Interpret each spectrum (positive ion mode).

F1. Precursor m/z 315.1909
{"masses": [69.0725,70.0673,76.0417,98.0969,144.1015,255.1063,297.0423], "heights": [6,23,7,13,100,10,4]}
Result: Assigned ions: 144.1015 C7H14NO2+, 98.0969 C6H12N+. Ion C15H27N2O5+, likely [M+H]+ of C15H26N2O5; structure open. Retention time: 11.4 min.

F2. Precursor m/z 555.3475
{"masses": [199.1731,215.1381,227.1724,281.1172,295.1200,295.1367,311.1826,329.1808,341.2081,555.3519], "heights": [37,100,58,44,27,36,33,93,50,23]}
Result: Assigned ions: 341.2081 C17H29N2O5+, 281.1172 C18H17O3+. Tentative composition C26H47N6O7+. Retention time: 11.4 min.

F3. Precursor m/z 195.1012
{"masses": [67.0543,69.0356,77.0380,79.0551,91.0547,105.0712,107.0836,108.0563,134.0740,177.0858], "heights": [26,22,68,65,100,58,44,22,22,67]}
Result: Peaks explained: 91.0547 C7H7+, 79.0551 C6H7+, 77.0380 C6H5+. Ion C11H15O3+, likely [M+H]+ of C11H14O3; structure open. Retention time: 11.4 min.

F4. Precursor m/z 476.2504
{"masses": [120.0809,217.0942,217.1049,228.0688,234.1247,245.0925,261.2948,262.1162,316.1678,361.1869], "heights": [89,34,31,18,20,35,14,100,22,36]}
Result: Fragment formulas: 361.1869 C18H25N4O4+, 120.0809 C8H10N+. Ion C23H34N5O6+, likely [M+H]+ of C23H33N5O6; structure open. Retention time: 11.4 min.
Candidates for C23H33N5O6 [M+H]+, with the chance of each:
  CC(C)C(NC(=O)C(CC(N)=O)NC(=O)C(N)Cc1ccccc1)C(=O)N1CCCC1C(=O)O (in silico) 10%
  other 90%

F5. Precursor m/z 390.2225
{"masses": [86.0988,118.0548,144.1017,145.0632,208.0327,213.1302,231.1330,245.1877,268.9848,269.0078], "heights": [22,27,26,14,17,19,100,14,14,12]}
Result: Ion C17H32N3O7+, likely [M+H]+ of C17H31N3O7; structure open. This scan alone may not settle the call. Retention time: 11.3 min.

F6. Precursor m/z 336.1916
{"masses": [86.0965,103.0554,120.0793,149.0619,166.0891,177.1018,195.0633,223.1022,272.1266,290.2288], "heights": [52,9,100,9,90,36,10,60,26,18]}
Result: Main product ions: 177.1018 C10H13N2O+, 103.0554 C8H7+, 86.0965 C5H12N+. Tentatively Ile-Gly-Phe, CCC(C)C(N)C(=O)NCC(=O)NC(Cc1ccccc1)C(=O)O or a related isomer (C17H25N3O4, [M+H]+). Retention time: 11.4 min.

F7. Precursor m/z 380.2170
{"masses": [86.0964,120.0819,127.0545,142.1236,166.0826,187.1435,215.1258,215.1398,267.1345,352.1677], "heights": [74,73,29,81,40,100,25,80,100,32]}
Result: Fragments: 267.1345 C13H19N2O4+, 187.1435 C9H19N2O2+. Tentatively Ile-Thr-Phe, CCC(C)C(N)C(=O)NC(C(=O)NC(Cc1ccccc1)C(=O)O)C(C)O or a related isomer (C19H29N3O5, [M+H]+). Class: Polypeptides. Retention time: 11.4 min.
Candidates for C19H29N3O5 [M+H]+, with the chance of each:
  Ile-Thr-Phe, CCC(C)C(N)C(=O)NC(C(=O)NC(Cc1ccccc1)C(=O)O)C(C)O 54%
  Leu-Thr-Phe, CC(C)CC(N)C(=O)NC(C(=O)NC(Cc1ccccc1)C(=O)O)C(C)O 8%
  other 38%

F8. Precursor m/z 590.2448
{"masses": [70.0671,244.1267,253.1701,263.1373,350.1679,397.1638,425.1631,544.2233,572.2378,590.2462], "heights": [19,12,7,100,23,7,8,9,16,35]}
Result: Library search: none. Ranked ion formulas (unconfirmed): C33H34F2N3O5+ (86% of fragment height). Precursor loses H2O to 572.2378. Retention time: 11.4 min.

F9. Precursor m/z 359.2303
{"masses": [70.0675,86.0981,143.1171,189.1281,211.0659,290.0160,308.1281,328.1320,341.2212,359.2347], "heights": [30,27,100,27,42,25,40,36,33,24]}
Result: Tentative composition C16H31N4O5+. The call may need more than this one scan. Retention time: 11.4 min.

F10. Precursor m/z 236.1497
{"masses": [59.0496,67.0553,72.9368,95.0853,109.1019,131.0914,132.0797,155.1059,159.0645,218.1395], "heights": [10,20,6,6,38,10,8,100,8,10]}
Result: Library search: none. Ranked ion formulas (unconfirmed): C10H22NO5+ (76% of fragment height). Under C10H22NO5+: main product ions: 155.1059 C9H15O2+, 109.1019 C8H13+, 67.0553 C5H7+, 59.0496 C3H7O+. Retention time: 11.3 min.

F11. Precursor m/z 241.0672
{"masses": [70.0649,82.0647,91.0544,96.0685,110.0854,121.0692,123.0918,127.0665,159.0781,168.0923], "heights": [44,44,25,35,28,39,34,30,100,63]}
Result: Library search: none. Formula: undetermined. Small ions: 91.0544 C7H7+, 82.0647 C5H8N+. Often a marker: 91.0544 (benzyl or tropylium); isomers are possible. Retention time: 11.5 min.

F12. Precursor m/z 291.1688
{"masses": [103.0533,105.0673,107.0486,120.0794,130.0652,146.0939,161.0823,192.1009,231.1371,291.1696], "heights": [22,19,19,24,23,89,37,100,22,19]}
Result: The ion is C16H23N2O3+. This scan alone may not settle the call. Retention time: 11.4 min.

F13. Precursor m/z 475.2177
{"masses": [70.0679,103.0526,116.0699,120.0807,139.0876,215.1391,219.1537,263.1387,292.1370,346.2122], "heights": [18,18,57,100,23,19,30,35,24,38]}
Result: Main product ions: 346.2122 C19H28N3O3+, 263.1387 C14H19N2O3+, 215.1391 C10H19N2O3+, 139.0876 C7H11N2O+, 120.0807 C8H10N+, 116.0699 C5H10NO2+. Tentative composition C23H31N4O7+. Retention time: 11.5 min.

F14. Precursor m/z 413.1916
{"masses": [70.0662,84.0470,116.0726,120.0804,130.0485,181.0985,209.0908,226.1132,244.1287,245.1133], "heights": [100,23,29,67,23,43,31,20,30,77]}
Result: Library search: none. Formula: undetermined. Small ions: 120.0804 C8H10N+, 70.0662 C4H8N+. Often a marker: 120.0804 (phenylalanine immonium), 70.0662 (proline immonium); isomers are possible. Retention time: 11.5 min.

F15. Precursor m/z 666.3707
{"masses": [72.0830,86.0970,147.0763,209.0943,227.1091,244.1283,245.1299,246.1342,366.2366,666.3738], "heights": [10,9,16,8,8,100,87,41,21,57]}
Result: Tentative composition C31H50N7O9+. The selected precursor is its M+2 isotope peak. Retention time: 11.4 min.

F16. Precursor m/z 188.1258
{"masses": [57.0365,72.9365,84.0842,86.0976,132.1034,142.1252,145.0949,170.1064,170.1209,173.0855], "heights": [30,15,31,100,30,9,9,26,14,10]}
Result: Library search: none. Formula: undetermined. Retention time: 11.3 min.

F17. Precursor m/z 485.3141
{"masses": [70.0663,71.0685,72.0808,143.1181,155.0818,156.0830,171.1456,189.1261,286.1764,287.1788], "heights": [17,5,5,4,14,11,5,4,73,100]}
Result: Tentative composition C23H42N5O6+. The selected precursor is its M+1 isotope peak. Retention time: 11.3 min.

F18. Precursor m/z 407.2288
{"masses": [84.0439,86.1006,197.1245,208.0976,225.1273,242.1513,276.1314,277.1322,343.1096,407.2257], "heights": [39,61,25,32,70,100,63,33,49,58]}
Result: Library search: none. Formula: undetermined. Small ions: 84.0439 C4H6NO+. Often a marker: 84.0439 (glutamate or glutamine fragment); isomers are possible. Retention time: 11.5 min.

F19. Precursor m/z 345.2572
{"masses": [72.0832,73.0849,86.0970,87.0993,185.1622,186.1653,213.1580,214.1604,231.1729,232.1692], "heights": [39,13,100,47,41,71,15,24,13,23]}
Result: The ion is C17H34N3O4+. The selected precursor is its M+1 isotope peak. Retention time: 11.4 min.

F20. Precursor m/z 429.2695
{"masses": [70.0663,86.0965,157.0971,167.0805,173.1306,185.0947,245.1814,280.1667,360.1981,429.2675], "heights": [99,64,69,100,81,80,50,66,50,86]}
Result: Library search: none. Formula: undetermined. Small ions: 86.0965 C5H12N+, 70.0663 C4H8N+. Often a marker: 86.0965 (leucine or isoleucine immonium), 70.0663 (proline immonium); isomers are possible. Retention time: 11.3 min.

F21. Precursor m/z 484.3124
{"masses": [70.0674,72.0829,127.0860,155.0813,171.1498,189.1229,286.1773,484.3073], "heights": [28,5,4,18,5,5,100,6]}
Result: Fragments: 286.1773 C13H24N3O4+, 189.1229 C8H17N2O3+, 155.0813 C7H11N2O2+. Ion C23H42N5O6+, likely [M+H]+ of C23H41N5O6; structure open. Retention time: 11.3 min.

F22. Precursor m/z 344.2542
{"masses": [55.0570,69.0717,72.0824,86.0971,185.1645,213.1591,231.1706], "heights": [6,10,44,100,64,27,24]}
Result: Tentatively Val-Leu-Ile, CCC(C)C(NC(=O)C(CC(C)C)NC(=O)C(N)C(C)C)C(=O)O or a related isomer (C17H33N3O4, [M+H]+). Class: Polypeptides. Retention time: 11.4 min.
Candidates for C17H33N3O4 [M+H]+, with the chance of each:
  Val-Ile-Ile, CCC(C)C(NC(=O)C(NC(=O)C(N)C(C)C)C(C)CC)C(=O)O 6%
  Val-Ile-Leu, CCC(C)C(NC(=O)C(N)C(C)C)C(=O)NC(CC(C)C)C(=O)O 4%
  Val-Leu-Ile, CCC(C)C(NC(=O)C(CC(C)C)NC(=O)C(N)C(C)C)C(=O)O 3%
  other 87%

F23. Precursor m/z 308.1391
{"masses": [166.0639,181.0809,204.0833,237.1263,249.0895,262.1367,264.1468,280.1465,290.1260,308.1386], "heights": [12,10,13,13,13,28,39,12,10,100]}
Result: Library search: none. Formula: undetermined. Precursor loses CO to 280.1465. Retention time: 11.4 min.

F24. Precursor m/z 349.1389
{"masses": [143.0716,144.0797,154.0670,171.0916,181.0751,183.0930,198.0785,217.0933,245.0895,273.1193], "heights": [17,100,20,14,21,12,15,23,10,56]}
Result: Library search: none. Formula: undetermined. Small ions: 171.0916 C11H11N2+. Retention time: 11.4 min.

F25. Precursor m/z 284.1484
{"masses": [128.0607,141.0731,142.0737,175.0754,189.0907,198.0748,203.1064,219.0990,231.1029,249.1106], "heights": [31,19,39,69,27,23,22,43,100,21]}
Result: Fragment formulas: 231.1029 C14H15O3+, 203.1064 C13H15O2+, 189.0907 C12H13O2+, 175.0754 C11H11O2+. The ion is C14H22NO5+. Retention time: 11.5 min.

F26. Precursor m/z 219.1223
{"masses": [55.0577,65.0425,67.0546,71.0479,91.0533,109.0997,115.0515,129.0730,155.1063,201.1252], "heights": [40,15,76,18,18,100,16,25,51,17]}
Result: The ion is C10H19O5+. Another ion of the same compound would help confirm this. Retention time: 11.3 min.

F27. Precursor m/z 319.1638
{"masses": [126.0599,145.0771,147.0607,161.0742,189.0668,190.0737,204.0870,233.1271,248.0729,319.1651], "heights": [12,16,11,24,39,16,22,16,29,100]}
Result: The ion is C17H23N2O4+. Another ion of the same compound would help confirm this. Retention time: 11.4 min.

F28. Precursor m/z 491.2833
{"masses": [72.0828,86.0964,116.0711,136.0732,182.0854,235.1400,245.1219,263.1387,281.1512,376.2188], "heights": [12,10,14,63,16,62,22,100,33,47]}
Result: Ion C25H39N4O6+, likely [M+H]+ of C25H38N4O6; structure open. This scan alone may not settle the call. Retention time: 11.4 min.

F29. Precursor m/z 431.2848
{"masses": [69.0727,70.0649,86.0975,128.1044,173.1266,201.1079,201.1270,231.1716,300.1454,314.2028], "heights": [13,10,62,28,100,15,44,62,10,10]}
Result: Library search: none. Formula: undetermined. Small ions: 86.0975 C5H12N+, 70.0649 C4H8N+. Often a marker: 86.0975 (leucine or isoleucine immonium); isomers are possible. Retention time: 11.4 min.

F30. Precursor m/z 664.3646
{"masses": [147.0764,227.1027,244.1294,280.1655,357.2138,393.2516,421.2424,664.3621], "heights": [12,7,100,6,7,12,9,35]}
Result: Fragment formulas: 280.1655 C14H22N3O3+, 227.1027 C10H15N2O4+, 147.0764 C5H11N2O3+. Ion C31H50N7O9+, likely [M+H]+ of C31H49N7O9; structure open. Retention time: 11.4 min.

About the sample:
Source given for the study: vinegar
Instrument: Agilent 5977B,  TripleTOF5600
Material: commercial vinegar
Study: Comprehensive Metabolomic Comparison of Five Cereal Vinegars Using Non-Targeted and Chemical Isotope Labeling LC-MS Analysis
Tags: GC-MS, LC-MS
MassIVE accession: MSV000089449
